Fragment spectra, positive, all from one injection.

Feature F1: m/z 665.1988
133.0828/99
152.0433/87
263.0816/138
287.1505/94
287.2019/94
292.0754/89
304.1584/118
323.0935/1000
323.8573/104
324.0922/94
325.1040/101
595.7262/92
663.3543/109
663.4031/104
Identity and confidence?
No annotation. Observed at 271 s.

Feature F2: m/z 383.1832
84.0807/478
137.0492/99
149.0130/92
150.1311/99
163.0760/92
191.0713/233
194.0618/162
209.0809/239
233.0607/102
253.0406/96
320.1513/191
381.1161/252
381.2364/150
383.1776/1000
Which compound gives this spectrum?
Low-mass fragments fit 84.0807 C5H10N+. Observed at 144 s.

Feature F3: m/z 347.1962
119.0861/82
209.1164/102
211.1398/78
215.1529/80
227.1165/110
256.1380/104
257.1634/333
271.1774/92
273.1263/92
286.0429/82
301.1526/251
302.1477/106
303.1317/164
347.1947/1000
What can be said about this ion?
Tentative composition C19H27N2O4+. This scan alone may not settle the call. Observed at 241 s.

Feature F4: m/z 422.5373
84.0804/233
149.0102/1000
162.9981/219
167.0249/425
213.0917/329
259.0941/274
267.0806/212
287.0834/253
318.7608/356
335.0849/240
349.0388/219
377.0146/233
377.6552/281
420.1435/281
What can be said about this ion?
Low-mass fragments fit 84.0804 C5H10N+. Observed at 133 s.

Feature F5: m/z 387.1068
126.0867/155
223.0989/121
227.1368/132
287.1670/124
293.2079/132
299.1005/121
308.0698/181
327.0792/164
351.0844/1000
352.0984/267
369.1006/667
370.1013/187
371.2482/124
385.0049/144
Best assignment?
Tentative composition C20H19O8+. Observed at 243 s.

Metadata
Organism or sample type: Homo sapiens
Mass spectrometer: maXis impact HD
Study design: Untargeted stool metabolomics of citizen-scientist fecal swabs from the American Gut Project. Samples were chosen to compare people who reported recent antibiotic use with those who reported none, and people who eat many versus few plant types per week.
Material: stool (fecal swab)
Method: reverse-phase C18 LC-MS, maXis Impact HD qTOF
Extract: 90% ethanol-water
Study: American Gut Phase 1 - Metabolomics
Accession: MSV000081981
